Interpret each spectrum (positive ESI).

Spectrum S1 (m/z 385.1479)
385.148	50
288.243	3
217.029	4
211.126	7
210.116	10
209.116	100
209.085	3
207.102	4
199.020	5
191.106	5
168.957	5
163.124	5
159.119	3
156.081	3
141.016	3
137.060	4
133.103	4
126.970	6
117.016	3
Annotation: Losses from the precursor: C6H8O6 to 209.116. Best ion formula, uncertain: C16H26NaO9+. A better scan would help confirm this. tR 2.8 min.

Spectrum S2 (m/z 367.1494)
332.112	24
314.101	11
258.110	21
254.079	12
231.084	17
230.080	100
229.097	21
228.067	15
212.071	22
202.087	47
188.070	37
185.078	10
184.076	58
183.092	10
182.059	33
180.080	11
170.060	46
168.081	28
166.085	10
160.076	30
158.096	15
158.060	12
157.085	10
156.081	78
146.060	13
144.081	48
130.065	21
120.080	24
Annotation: The ion at 184.076 would be the monomer if this is a proton-bound dimer. Losses from the precursor: H2O + NH3 to 332.112. Fragments with one fitting formula: 156.081 C11H10N+, 144.081 C10H10N+. No formula scored well. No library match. tR 0.5 min.

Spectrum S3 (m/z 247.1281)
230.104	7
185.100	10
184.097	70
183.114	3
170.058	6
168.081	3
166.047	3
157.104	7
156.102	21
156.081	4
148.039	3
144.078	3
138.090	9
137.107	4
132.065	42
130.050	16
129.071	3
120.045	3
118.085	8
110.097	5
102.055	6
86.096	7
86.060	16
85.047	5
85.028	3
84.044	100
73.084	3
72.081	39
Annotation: [M+H]+ of C10H18N2O5; best candidate, uncertain: gamma-glutamylvaline, CC(C)C(NC(=O)CCC(N)C(=O)O)C(=O)O. Likely class: Carboxylic acids and derivatives. tR 0.5 min.
Structure candidates for C10H18N2O5 [M+H]+, most likely first: 53% gamma-glutamylvaline, CC(C)C(NC(=O)CCC(N)C(=O)O)C(=O)O | 4% 2-amino-5-[[(1S)-1-carboxybutyl]amino]-5-oxopentanoic acid, CCCC(NC(=O)CCC(N)C(=O)O)C(=O)O | 3% H-glu-val-oh, CC(C)C(NC(=O)C(N)CCC(=O)O)C(=O)O | 40% not listed

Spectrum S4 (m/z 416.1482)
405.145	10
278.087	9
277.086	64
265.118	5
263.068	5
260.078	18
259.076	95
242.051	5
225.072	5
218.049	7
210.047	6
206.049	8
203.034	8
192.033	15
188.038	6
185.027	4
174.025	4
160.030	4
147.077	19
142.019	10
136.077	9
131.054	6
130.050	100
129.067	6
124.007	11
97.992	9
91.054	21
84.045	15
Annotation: Fragments with one fitting formula: 147.077 C5H11N2O3+, 130.050 C5H8NO3+, 91.054 C7H7+. No formula scored well. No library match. tR 2.0 min.

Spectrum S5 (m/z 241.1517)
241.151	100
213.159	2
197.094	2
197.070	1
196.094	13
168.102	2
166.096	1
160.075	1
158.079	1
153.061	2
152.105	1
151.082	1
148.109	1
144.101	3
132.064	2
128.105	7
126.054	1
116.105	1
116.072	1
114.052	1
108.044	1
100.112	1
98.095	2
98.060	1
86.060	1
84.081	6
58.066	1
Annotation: Losses from the precursor: C2H7N to 196.094. Fragments with one fitting formula: 148.109 C5H14N3O2+, 116.072 C5H10NO2+, 84.081 C5H10N+. No formula scored well. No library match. tR 0.4 min.

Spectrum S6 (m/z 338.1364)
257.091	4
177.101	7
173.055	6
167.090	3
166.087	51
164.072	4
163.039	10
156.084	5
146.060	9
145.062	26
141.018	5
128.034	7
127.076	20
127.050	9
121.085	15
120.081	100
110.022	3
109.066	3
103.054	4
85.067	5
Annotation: Tentatively Asp-Gly-Phe, NC(CC(=O)O)C(=O)NCC(=O)NC(Cc1ccccc1)C(=O)O or a related isomer (C15H19N3O6, [M+H]+). tR 1.3 min.
Structure candidates for C15H19N3O6 [M+H]+, most likely first: 22% Asp-Gly-Phe, NC(CC(=O)O)C(=O)NCC(=O)NC(Cc1ccccc1)C(=O)O | 78% not listed

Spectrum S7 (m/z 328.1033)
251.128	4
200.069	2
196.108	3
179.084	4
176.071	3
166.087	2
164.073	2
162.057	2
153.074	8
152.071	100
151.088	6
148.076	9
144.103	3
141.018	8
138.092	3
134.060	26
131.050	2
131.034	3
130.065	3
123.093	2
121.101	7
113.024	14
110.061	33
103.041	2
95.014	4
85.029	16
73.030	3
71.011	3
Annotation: Losses from the precursor: C6H8O6 to 152.071. Tentatively CC(=O)Nc1ccccc1OC1OC(C(=O)O)C(O)C(O)C1O or a related isomer (C14H17NO8, [M+H]+). Likely class: Organooxygen compounds. tR 2.6 min.
Structure candidates for C14H17NO8 [M+H]+, most likely first: 32% CC(=O)Nc1ccccc1OC1OC(C(=O)O)C(O)C(O)C1O | 11% Acetaminophen glucuronide, CC(=O)Nc1ccc(OC2OC(C(=O)O)C(O)C(O)C2O)cc1 | 4% CC(=O)Nc1ccc(OC(=O)C2OC(O)C(O)C(O)C2O)cc1 | 53% not listed

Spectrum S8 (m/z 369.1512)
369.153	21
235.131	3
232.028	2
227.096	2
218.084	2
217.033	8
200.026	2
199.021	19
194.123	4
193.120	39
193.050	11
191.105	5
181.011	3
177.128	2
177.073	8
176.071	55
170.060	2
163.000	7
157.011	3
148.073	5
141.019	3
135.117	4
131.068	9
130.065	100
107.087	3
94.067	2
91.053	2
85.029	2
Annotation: Best ion formula, uncertain: C16H26NaO8+. A better scan would help confirm this. Much of the strong signal is not assigned to this ion. tR 2.9 min.

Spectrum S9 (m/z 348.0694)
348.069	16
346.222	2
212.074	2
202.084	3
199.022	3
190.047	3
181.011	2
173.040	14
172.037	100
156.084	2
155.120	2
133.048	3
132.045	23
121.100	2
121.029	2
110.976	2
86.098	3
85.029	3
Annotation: Losses from the precursor: C6H8O6 to 172.037. Assigned ions: 172.037 C8H7NNaO2+, 132.045 C8H6NO+. Likely formula C14H15NO8 ([M+Na]+, ion C14H15NNaO8+). Likely class: Organooxygen compounds. tR 0.9 min.
Structure candidates for C14H15NO8 [M+Na]+, most likely first: 5% Dihyroxy-1H-indole glucuronide I, O=C(O)C1OC(Oc2cc3[nH]ccc3cc2O)C(O)C(O)C1O | 5% O=C(O)C1OC(OC2C=NOc3ccccc32)C(O)C(O)C1O (in silico) | 90% not listed

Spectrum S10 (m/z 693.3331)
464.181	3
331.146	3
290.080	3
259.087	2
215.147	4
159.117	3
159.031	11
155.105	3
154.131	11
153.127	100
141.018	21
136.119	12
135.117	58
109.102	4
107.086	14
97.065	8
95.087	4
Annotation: Best ion formula, uncertain: C32H53O16+. tR 3.0 min.

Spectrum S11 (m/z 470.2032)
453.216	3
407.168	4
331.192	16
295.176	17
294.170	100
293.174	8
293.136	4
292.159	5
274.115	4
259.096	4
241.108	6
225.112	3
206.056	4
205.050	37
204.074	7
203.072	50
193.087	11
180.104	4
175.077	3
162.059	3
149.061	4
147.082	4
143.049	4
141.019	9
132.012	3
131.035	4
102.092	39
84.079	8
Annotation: Losses from the precursor: C6H8O6 to 294.170. Main product ions: 294.170 C16H24NO4+, 203.072 C12H11O3+, 102.092 C5H12NO+. Best ion formula, uncertain: C22H32NO10+. tR 3.1 min.

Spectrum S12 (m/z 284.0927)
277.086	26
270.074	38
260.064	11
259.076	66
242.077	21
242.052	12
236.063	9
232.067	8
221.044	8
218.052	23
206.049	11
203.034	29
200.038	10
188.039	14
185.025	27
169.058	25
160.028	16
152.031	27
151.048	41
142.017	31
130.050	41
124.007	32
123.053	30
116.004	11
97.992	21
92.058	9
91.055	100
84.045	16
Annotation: Fragments with one fitting formula: 130.050 C5H8NO3+, 84.045 C4H6NO+. No formula scored well. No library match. tR 2.0 min.

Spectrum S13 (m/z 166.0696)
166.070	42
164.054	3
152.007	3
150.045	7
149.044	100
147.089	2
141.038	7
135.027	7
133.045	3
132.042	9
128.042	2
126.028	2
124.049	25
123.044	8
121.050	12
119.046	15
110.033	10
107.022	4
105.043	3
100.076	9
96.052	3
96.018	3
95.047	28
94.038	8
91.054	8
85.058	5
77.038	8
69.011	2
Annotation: Reads as siloxane background ion. tR 0.4 min.

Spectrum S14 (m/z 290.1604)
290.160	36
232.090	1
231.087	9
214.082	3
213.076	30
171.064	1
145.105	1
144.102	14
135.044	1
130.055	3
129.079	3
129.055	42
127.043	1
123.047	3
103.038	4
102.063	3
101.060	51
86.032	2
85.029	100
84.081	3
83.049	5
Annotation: Losses from the precursor: C6H10O4 to 144.102. A weak lead: CAR 6:1;O2, C13H23NO6, [M+H]+. tR 0.7 min.

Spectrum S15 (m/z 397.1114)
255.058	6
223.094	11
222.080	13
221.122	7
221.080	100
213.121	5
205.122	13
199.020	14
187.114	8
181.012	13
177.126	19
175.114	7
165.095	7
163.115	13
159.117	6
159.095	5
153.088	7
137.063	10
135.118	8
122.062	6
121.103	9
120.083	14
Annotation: Losses from the precursor: C6H8O6 to 221.080. Best ion formula, uncertain: C16H22NaO10+. tR 3.0 min.

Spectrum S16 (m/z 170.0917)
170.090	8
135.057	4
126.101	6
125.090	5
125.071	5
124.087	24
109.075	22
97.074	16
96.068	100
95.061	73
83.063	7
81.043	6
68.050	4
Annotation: Losses from the precursor: CH2O2 to 124.087. Likely 3-methylhistidine, Cn1cncc1CC(N)C(=O)O (C7H11N3O2, [M+H]+). Likely class: Carboxylic acids and derivatives. tR 0.2 min.
Structure candidates for C7H11N3O2 [M+H]+, most likely first: 75% 3-methylhistidine, Cn1cncc1CC(N)C(=O)O | 5% 1-Methyl-L-histidine, Cn1cnc(CC(N)C(=O)O)c1 | 20% not listed

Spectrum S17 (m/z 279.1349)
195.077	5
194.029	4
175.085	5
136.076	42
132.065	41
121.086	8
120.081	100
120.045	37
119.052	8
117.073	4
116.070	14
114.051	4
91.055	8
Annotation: Tentatively tyrosyl-proline, NC(Cc1ccc(O)cc1)C(=O)N1CCCC1C(=O)O or a related isomer (C14H18N2O4, [M+H]+). Likely class: Carboxylic acids and derivatives. tR 0.8 min.
Structure candidates for C14H18N2O4 [M+H]+, most likely first: 64% tyrosyl-proline, NC(Cc1ccc(O)cc1)C(=O)N1CCCC1C(=O)O | 4% NC(Cc1ccccc1)C(=O)N1CC(O)CC1C(=O)O | 32% not listed

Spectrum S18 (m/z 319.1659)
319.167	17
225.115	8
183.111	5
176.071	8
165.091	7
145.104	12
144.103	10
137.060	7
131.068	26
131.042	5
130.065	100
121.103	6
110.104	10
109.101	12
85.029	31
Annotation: Fragment formulas: 130.065 C9H8N+, 109.101 C8H13+, 85.029 C4H5O2+. [M+H]+ of C17H22N2O4; best candidate, uncertain: C[N+](C)(C)CC(CC(=O)[O-])OC(=O)Cc1c[nH]c2ccccc12. tR 3.0 min.
Structure candidates for C17H22N2O4 [M+H]+, most likely first: 61% C[N+](C)(C)CC(CC(=O)[O-])OC(=O)Cc1c[nH]c2ccccc12 | 39% not listed

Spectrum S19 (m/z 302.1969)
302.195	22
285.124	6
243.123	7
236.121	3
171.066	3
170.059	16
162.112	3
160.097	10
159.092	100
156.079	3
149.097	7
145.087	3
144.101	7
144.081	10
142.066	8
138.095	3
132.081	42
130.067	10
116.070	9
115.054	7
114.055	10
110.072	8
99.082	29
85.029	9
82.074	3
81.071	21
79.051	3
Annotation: Composition C15H28NO5+; not identified further. A better scan would help confirm this. tR 2.9 min.

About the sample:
Source: Homo sapiens
MS platform: maXis
Preparation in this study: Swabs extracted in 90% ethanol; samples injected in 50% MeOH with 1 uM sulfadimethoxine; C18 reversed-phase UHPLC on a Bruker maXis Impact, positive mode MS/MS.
Clinical group: pregnant
Material: urine
Treatment: after probiotic supplement
Method: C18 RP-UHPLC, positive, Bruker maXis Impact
Data set: Seed - Probiotic Supplement During Pregnancy
